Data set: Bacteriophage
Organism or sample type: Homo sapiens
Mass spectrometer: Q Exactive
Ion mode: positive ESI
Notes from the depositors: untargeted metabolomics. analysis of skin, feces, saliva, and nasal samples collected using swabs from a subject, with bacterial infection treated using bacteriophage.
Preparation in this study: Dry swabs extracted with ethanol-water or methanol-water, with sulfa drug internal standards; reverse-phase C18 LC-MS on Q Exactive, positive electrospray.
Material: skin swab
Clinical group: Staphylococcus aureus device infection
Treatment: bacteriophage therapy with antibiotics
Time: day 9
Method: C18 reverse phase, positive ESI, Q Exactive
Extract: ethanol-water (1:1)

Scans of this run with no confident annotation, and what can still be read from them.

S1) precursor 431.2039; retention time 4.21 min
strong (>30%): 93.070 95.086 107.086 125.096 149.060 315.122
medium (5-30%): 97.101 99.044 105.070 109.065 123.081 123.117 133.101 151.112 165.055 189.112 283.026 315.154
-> Low-mass fragments fit 151.112 C10H15O+, 133.101 C10H13+, 123.117 C9H15+, 123.081 C8H11O+, 109.065 C7H9O+, 107.086 C8H11+, 105.070 C8H9+, 99.044 C5H7O2+, 97.101 C7H13+, 95.086 C7H11+, 93.070 C7H9+.

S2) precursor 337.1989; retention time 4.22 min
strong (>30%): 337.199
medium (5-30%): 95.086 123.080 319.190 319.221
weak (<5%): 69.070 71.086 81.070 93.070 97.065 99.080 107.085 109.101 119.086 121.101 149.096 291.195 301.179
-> Best ion formula, uncertain: C17H30NaO5+. A better scan would help confirm this.
Assigned peaks: 69.070 C5H9+ | 71.086 C5H11+ | 81.070 C6H9+ | 93.070 C7H9+ | 95.086 C7H11+ | 97.065 C6H9O+ | 99.080 C6H11O+ | 107.085 C8H11+ | 109.101 C8H13+ | 119.086 C9H11+ | 121.101 C9H13+ | 123.080 C8H11O+ | 149.096 C10H13O+ | 337.199 C17H30NaO5+ (precursor)

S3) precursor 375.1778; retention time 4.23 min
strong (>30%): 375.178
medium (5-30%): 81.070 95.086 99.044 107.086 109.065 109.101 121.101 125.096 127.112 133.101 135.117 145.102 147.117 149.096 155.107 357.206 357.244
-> Best ion formula, uncertain: C19H28NaO6+.
Assigned peaks: 81.070 C6H9+ | 95.086 C7H11+ | 99.044 C5H7O2+ | 107.086 C8H11+ | 109.065 C7H9O+ | 109.101 C8H13+ | 121.101 C9H13+ | 125.096 C8H13O+ | 127.112 C8H15O+ | 133.101 C10H13+ | 135.117 C10H15+ | 145.102 C11H13+ | 147.117 C11H15+ | 149.096 C10H13O+ | 155.107 C9H15O2+ | 375.178 C19H28NaO6+ (precursor)

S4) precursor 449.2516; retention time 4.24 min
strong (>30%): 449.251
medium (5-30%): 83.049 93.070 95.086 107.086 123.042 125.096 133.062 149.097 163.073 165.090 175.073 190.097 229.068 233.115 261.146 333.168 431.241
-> Best ion formula, uncertain: C23H38NaO7+.
Assigned peaks: 83.049 C5H7O+ | 93.070 C7H9+ | 95.086 C7H11+ | 107.086 C8H11+ | 123.042 C5H8NaO2+ | 125.096 C8H13O+ | 133.062 C7H10NaO+ | 149.097 C10H13O+ | 163.073 C8H12NaO2+ | 165.090 C10H13O2+ | 175.073 C9H12NaO2+ | 229.068 C8H14NaO6+ | 233.115 C12H18NaO3+ | 261.146 C14H22NaO3+ | 333.168 C17H26NaO5+ | 431.241 C23H36NaO6+ | 449.251 C23H38NaO7+ (precursor)

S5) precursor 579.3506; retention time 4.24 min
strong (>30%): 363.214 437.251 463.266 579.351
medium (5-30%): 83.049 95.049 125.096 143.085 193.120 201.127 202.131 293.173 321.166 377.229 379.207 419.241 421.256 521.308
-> Low-mass fragments fit 143.085 C11H11+, 125.096 C8H13O+, 95.049 C6H7O+, 83.049 C5H7O+.

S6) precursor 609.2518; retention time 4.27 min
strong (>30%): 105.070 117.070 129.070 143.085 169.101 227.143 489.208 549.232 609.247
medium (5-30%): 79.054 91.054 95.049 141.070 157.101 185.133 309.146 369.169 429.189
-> Mass differences fit C2H4O2 to 549.232, C6H12O6 to 429.189. Low-mass fragments fit 169.101 C13H13+, 157.101 C12H13+, 143.085 C11H11+, 141.070 C11H9+, 129.070 C10H9+, 117.070 C9H9+, 105.070 C8H9+, 95.049 C6H7O+, 91.054 C7H7+, 79.054 C6H7+. Formula candidates: C28H42NaO13+ (score 0.15, explains 96%).

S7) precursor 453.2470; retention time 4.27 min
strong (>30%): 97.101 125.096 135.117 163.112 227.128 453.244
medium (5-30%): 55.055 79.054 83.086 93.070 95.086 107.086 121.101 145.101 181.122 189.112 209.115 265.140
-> Possibly a dimer of the ion at 227.128. Low-mass fragments fit 163.112 C11H15O+, 145.101 C11H13+, 135.117 C10H15+, 125.096 C8H13O+, 121.101 C9H13+, 107.086 C8H11+, 97.101 C7H13+, 95.086 C7H11+, 93.070 C7H9+, 83.086 C6H11+, 79.054 C6H7+, 55.055 C4H7+. Formula candidates: C24H37O8+ (score 0.30, explains 92%).

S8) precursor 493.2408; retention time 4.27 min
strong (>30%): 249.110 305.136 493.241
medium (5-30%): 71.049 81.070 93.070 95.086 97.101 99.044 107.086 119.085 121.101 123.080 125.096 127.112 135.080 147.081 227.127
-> Likely formula C24H38O9 ([M+Na]+, ion C24H38NaO9+).
Assigned peaks: 71.049 C4H7O+ | 81.070 C6H9+ | 93.070 C7H9+ | 95.086 C7H11+ | 97.101 C7H13+ | 99.044 C5H7O2+ | 107.086 C8H11+ | 119.085 C9H11+ | 121.101 C9H13+ | 123.080 C8H11O+ | 125.096 C8H13O+ | 127.112 C8H15O+ | 135.080 C9H11O+ | 147.081 C10H11O+ | 227.127 C12H19O4+ | 249.110 C12H18NaO4+ | 305.136 C15H22NaO5+ | 493.241 C24H38NaO9+ (precursor)

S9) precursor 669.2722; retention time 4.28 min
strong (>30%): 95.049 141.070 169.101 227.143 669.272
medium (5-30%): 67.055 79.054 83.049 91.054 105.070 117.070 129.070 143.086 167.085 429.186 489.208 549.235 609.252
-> Likely formula C30H46O15 ([M+Na]+, ion C30H46NaO15+). This ion alone may not settle the call.
Assigned peaks: 67.055 C5H7+ | 79.054 C6H7+ | 83.049 C5H7O+ | 91.054 C7H7+ | 95.049 C6H7O+ | 105.070 C8H9+ | 117.070 C9H9+ | 129.070 C10H9+ | 141.070 C11H9+ | 143.086 C11H11+ | 167.085 C13H11+ | 169.101 C13H13+ | 227.143 C16H19O+ | 489.208 C24H34NaO9+ | 549.235 C28H37O11+ | 609.252 C28H42NaO13+ | 669.272 C30H46NaO15+ (precursor)

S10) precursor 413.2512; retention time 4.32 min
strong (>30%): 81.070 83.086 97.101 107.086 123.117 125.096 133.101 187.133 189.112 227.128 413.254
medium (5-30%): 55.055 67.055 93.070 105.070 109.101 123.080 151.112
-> Best ion formula, uncertain: C22H37O7+.
Assigned peaks: 55.055 C4H7+ | 67.055 C5H7+ | 81.070 C6H9+ | 83.086 C6H11+ | 93.070 C7H9+ | 97.101 C7H13+ | 105.070 C8H9+ | 107.086 C8H11+ | 109.101 C8H13+ | 123.080 C8H11O+ | 123.117 C9H15+ | 125.096 C8H13O+ | 133.101 C10H13+ | 151.112 C10H15O+ | 187.133 C10H19O3+ | 189.112 C9H17O4+ | 227.128 C12H19O4+ | 413.254 C22H37O7+ (precursor)

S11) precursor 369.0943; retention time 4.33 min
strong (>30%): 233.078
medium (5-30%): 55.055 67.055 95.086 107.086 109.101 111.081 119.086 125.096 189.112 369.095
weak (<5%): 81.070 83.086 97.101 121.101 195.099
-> Best ion formula, uncertain: C18H18NaO7+.
Assigned peaks: 55.055 C4H7+ | 67.055 C5H7+ | 81.070 C6H9+ | 83.086 C6H11+ | 95.086 C7H11+ | 97.101 C7H13+ | 107.086 C8H11+ | 109.101 C8H13+ | 111.081 C7H11O+ | 119.086 C9H11+ | 121.101 C9H13+ | 125.096 C8H13O+ | 233.078 C11H14NaO4+ | 369.095 C18H18NaO7+ (precursor)

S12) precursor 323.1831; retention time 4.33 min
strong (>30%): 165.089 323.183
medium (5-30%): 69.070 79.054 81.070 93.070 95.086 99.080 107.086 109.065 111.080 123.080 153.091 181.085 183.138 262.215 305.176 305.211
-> Low-mass fragments fit 123.080 C8H11O+, 111.080 C7H11O+, 109.065 C7H9O+, 107.086 C8H11+, 99.080 C6H11O+, 95.086 C7H11+, 93.070 C7H9+, 81.070 C6H9+, 79.054 C6H7+, 69.070 C5H9+.

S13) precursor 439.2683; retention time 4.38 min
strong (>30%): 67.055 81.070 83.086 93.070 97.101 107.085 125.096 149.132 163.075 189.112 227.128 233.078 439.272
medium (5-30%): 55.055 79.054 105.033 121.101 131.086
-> Formula candidates: C24H39O7+ (score 0.81, explains 96%). Assuming C24H39O7+: main product ions: 227.128 C12H19O4+, 189.112 C9H17O4+, 163.075 C10H11O2+, 149.132 C11H17+, 131.086 C10H11+, 125.096 C8H13O+, 121.101 C9H13+, 107.085 C8H11+, 105.033 C7H5O+, 97.101 C7H13+, 93.070 C7H9+, 83.086 C6H11+, 81.070 C6H9+, 79.054 C6H7+, 67.055 C5H7+, 55.055 C4H7+.

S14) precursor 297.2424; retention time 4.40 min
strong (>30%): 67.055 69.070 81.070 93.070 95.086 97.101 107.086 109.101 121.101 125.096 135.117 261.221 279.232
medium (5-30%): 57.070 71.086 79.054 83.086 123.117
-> Tentatively the lipid FA 18:1;O2 (C18H34O4, [M+H-H2O]+).
Assigned peaks: 57.070 C4H9+ | 67.055 C5H7+ | 69.070 C5H9+ | 71.086 C5H11+ | 79.054 C6H7+ | 81.070 C6H9+ | 83.086 C6H11+ | 93.070 C7H9+ | 95.086 C7H11+ | 97.101 C7H13+ | 107.086 C8H11+ | 109.101 C8H13+ | 121.101 C9H13+ | 123.117 C9H15+ | 125.096 C8H13O+ | 135.117 C10H15+ | 261.221 C18H29O+ | 279.232 C18H31O2+

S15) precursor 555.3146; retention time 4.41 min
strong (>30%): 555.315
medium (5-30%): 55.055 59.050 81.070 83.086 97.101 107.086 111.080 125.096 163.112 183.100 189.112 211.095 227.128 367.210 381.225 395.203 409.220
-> Best ion formula, uncertain: C27H48NaO10+.
Assigned peaks: 55.055 C4H7+ | 59.050 C3H7O+ | 81.070 C6H9+ | 83.086 C6H11+ | 97.101 C7H13+ | 107.086 C8H11+ | 111.080 C7H11O+ | 125.096 C8H13O+ | 163.112 C11H15O+ | 183.100 C8H16NaO3+ | 189.112 C9H17O4+ | 211.095 C9H16NaO4+ | 227.128 C12H19O4+ | 367.210 C18H32NaO6+ | 381.225 C19H34NaO6+ | 395.203 C19H32NaO7+ | 409.220 C20H34NaO7+ | 555.315 C27H48NaO10+ (precursor)
